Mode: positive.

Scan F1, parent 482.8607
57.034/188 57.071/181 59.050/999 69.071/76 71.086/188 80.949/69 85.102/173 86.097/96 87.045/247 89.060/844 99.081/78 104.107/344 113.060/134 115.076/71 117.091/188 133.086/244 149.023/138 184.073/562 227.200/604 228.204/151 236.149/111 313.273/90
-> Low-mass fragments fit 117.091 C6H13O2+, 115.076 C6H11O2+, 113.060 C6H9O2+, 104.107 C5H14NO+, 99.081 C6H11O+, 89.060 C4H9O2+, 87.045 C4H7O2+, 86.097 C5H12N+, 85.102 C6H13+, 71.086 C5H11+, 69.071 C5H9+, 59.050 C3H7O+, 57.071 C4H9+. Often a marker: 104.107 (choline), 89.060 (polyethylene glycol unit); isomers are possible. Eluted at 1531 s.

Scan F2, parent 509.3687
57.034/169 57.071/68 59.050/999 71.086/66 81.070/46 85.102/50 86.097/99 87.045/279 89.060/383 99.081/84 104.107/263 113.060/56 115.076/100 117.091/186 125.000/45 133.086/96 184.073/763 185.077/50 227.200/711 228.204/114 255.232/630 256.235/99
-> Low-mass fragments fit 117.091 C6H13O2+, 115.076 C6H11O2+, 113.060 C6H9O2+, 104.107 C5H14NO+, 99.081 C6H11O+, 89.060 C4H9O2+, 87.045 C4H7O2+, 86.097 C5H12N+, 85.102 C6H13+, 71.086 C5H11+, 59.050 C3H7O+, 57.071 C4H9+, 57.034 C3H5O+. Often a marker: 104.107 (choline), 89.060 (polyethylene glycol unit); isomers are possible. Eluted at 1530 s.

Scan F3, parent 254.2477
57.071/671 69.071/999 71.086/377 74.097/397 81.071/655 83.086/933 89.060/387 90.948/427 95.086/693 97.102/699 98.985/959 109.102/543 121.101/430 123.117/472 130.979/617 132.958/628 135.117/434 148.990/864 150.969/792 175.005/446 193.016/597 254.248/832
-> Low-mass fragments fit 123.117 C9H15+, 109.102 C8H13+, 97.102 C7H13+, 95.086 C7H11+, 83.086 C6H11+, 81.071 C6H9+, 74.097 C4H12N+, 71.086 C5H11+, 69.071 C5H9+. Eluted at 1531 s.

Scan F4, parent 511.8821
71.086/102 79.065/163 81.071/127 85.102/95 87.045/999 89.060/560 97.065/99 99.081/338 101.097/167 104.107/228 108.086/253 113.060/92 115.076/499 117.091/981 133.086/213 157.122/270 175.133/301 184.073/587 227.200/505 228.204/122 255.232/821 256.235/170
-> Low-mass fragments fit 117.091 C6H13O2+, 115.076 C6H11O2+, 113.060 C6H9O2+, 104.107 C5H14NO+, 101.097 C6H13O+, 99.081 C6H11O+, 97.065 C6H9O+, 89.060 C4H9O2+, 87.045 C4H7O2+, 85.102 C6H13+, 81.071 C6H9+, 71.086 C5H11+. Often a marker: 104.107 (choline), 89.060 (polyethylene glycol unit); isomers are possible. Eluted at 1528 s.

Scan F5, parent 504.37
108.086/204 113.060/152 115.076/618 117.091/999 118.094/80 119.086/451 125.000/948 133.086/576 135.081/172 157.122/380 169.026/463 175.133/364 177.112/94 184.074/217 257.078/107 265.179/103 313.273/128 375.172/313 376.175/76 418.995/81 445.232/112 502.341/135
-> Low-mass fragments fit 119.086 C9H11+, 117.091 C6H13O2+, 115.076 C6H11O2+, 113.060 C6H9O2+. Eluted at 1523 s.

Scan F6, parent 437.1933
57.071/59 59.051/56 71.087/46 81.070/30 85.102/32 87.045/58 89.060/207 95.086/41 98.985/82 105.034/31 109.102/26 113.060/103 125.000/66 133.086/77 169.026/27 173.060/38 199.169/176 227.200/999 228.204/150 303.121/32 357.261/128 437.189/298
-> Low-mass fragments fit 113.060 C6H9O2+, 89.060 C4H9O2+, 87.045 C4H7O2+. Often a marker: 89.060 (polyethylene glycol unit); isomers are possible. Eluted at 1531 s.

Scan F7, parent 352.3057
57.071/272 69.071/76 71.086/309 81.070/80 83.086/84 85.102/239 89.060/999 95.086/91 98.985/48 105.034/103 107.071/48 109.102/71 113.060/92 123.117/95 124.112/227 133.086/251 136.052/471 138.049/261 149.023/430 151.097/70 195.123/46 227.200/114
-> Low-mass fragments fit 124.112 C8H14N+, 123.117 C9H15+, 113.060 C6H9O2+, 109.102 C8H13+, 95.086 C7H11+, 89.060 C4H9O2+, 85.102 C6H13+, 83.086 C6H11+, 81.070 C6H9+, 71.086 C5H11+, 69.071 C5H9+, 57.071 C4H9+. Often a marker: 89.060 (polyethylene glycol unit); isomers are possible. Eluted at 1529 s.

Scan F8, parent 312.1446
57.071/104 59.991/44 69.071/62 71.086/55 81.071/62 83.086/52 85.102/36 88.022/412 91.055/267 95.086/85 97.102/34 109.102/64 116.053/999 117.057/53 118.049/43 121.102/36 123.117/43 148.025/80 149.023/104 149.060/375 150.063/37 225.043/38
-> Low-mass fragments fit 109.102 C8H13+, 95.086 C7H11+, 91.055 C7H7+, 83.086 C6H11+, 81.071 C6H9+, 71.086 C5H11+, 69.071 C5H9+, 57.071 C4H9+. Often a marker: 91.055 (benzyl or tropylium); isomers are possible. Eluted at 1532 s.

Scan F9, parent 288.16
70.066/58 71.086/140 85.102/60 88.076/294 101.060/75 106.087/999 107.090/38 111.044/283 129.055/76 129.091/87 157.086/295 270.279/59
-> Low-mass fragments fit 129.091 C7H13O2+, 129.055 C6H9O3+, 111.044 C6H7O2+, 106.087 C4H12NO2+, 101.060 C5H9O2+, 88.076 C4H10NO+, 85.102 C6H13+, 71.086 C5H11+, 70.066 C4H8N+. Eluted at 1534 s.

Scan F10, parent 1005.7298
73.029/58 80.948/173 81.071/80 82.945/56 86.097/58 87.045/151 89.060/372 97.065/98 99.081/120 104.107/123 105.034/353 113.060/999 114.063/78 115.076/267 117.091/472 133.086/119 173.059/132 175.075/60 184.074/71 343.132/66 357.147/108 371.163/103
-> Low-mass fragments fit 117.091 C6H13O2+, 115.076 C6H11O2+, 113.060 C6H9O2+, 104.107 C5H14NO+, 99.081 C6H11O+, 97.065 C6H9O+, 89.060 C4H9O2+, 87.045 C4H7O2+, 86.097 C5H12N+, 81.071 C6H9+, 73.029 C3H5O2+. Often a marker: 89.060 (polyethylene glycol unit); isomers are possible. Eluted at 1534 s.

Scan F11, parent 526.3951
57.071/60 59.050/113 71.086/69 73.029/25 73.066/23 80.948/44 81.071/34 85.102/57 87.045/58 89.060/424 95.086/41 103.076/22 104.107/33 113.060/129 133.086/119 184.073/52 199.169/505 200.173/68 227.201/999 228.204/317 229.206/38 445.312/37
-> Low-mass fragments fit 113.060 C6H9O2+, 89.060 C4H9O2+, 87.045 C4H7O2+, 85.102 C6H13+, 71.086 C5H11+, 59.050 C3H7O+, 57.071 C4H9+. Often a marker: 89.060 (polyethylene glycol unit); isomers are possible. Eluted at 1534 s.

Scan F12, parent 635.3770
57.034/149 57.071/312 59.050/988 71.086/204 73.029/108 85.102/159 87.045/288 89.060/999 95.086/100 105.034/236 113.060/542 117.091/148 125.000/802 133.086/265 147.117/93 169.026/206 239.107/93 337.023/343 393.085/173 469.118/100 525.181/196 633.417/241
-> Low-mass fragments fit 117.091 C6H13O2+, 113.060 C6H9O2+, 95.086 C7H11+, 89.060 C4H9O2+, 87.045 C4H7O2+, 85.102 C6H13+, 73.029 C3H5O2+, 71.086 C5H11+, 59.050 C3H7O+, 57.034 C3H5O+. Often a marker: 89.060 (polyethylene glycol unit); isomers are possible. Eluted at 1534 s.

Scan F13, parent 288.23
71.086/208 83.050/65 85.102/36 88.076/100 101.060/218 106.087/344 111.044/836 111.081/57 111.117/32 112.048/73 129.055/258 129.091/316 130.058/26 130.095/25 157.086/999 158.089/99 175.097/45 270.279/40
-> Low-mass fragments fit 129.091 C7H13O2+, 129.055 C6H9O3+, 111.081 C7H11O+, 106.087 C4H12NO2+, 101.060 C5H9O2+, 88.076 C4H10NO+, 83.050 C5H7O+, 71.086 C5H11+. Eluted at 1526 s.

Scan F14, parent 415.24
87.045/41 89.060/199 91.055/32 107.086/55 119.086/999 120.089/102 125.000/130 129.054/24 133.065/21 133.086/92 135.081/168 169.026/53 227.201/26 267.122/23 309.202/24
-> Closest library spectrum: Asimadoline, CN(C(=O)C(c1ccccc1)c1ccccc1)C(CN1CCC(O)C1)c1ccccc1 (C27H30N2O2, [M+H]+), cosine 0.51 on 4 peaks; too weak to name it. Low-mass fragments fit 119.086 C9H11+, 107.086 C8H11+, 89.060 C4H9O2+. Often a marker: 89.060 (polyethylene glycol unit); isomers are possible. Eluted at 1531 s.

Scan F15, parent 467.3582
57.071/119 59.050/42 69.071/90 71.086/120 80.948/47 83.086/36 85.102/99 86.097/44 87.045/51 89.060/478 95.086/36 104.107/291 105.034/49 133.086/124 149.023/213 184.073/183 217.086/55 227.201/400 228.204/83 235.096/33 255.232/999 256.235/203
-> Low-mass fragments fit 104.107 C5H14NO+, 89.060 C4H9O2+, 87.045 C4H7O2+, 85.102 C6H13+, 71.086 C5H11+, 69.071 C5H9+. Often a marker: 104.107 (choline), 89.060 (polyethylene glycol unit); isomers are possible. Eluted at 1533 s.

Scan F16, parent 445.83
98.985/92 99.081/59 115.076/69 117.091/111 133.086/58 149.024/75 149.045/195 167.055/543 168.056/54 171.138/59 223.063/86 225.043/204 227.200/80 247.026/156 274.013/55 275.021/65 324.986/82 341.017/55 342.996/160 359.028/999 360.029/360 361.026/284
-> Likely siloxane background ion. Estimated probability 0.95. Eluted at 1523 s.

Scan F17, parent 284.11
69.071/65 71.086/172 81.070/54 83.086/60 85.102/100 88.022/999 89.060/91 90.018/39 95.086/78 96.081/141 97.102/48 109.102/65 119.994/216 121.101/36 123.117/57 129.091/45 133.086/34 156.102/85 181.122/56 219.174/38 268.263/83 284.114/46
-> Low-mass fragments fit 96.081 C6H10N+, 95.086 C7H11+, 89.060 C4H9O2+, 85.102 C6H13+, 83.086 C6H11+, 81.070 C6H9+, 71.086 C5H11+, 69.071 C5H9+. Eluted at 1523 s.

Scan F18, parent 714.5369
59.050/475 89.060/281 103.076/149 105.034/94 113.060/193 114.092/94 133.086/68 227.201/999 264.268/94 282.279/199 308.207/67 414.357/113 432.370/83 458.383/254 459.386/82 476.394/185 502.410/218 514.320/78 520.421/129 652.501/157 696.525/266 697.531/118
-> Low-mass fragments fit 114.092 C6H12NO+, 113.060 C6H9O2+, 103.076 C5H11O2+, 89.060 C4H9O2+, 59.050 C3H7O+. Often a marker: 89.060 (polyethylene glycol unit); isomers are possible. Eluted at 1528 s.

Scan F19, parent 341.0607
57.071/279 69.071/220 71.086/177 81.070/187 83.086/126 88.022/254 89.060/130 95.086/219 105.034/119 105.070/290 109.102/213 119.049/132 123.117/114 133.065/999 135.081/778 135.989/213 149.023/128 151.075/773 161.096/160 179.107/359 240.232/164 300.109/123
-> Low-mass fragments fit 123.117 C9H15+, 109.102 C8H13+, 105.070 C8H9+, 95.086 C7H11+, 89.060 C4H9O2+, 83.086 C6H11+, 81.070 C6H9+, 71.086 C5H11+, 69.071 C5H9+, 57.071 C4H9+. Eluted at 1527 s.

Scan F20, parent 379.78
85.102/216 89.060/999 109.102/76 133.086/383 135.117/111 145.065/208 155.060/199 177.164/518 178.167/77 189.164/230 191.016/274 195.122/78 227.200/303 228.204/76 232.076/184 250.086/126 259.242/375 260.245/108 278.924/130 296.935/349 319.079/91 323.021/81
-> Low-mass fragments fit 135.117 C10H15+, 109.102 C8H13+, 89.060 C4H9O2+, 85.102 C6H13+. Often a marker: 89.060 (polyethylene glycol unit); isomers are possible. Eluted at 1523 s.

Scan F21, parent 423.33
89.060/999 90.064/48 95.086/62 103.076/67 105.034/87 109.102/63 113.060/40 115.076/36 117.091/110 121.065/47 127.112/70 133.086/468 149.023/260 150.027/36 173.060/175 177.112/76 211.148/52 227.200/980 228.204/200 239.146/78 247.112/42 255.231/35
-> Low-mass fragments fit 127.112 C8H15O+, 117.091 C6H13O2+, 109.102 C8H13+, 103.076 C5H11O2+, 95.086 C7H11+, 89.060 C4H9O2+. Often a marker: 89.060 (polyethylene glycol unit); isomers are possible. Eluted at 1532 s.

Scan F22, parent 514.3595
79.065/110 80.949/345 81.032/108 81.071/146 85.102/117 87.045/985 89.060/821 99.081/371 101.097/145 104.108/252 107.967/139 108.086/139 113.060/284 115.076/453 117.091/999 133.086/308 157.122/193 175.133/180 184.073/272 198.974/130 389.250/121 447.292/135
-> Low-mass fragments fit 117.091 C6H13O2+, 115.076 C6H11O2+, 113.060 C6H9O2+, 104.108 C5H14NO+, 101.097 C6H13O+, 99.081 C6H11O+, 89.060 C4H9O2+, 87.045 C4H7O2+, 85.102 C6H13+, 81.071 C6H9+. Often a marker: 104.108 (choline), 89.060 (polyethylene glycol unit); isomers are possible. Eluted at 1533 s.

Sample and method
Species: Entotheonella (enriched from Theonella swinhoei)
Acquired on: Q Exactive
Data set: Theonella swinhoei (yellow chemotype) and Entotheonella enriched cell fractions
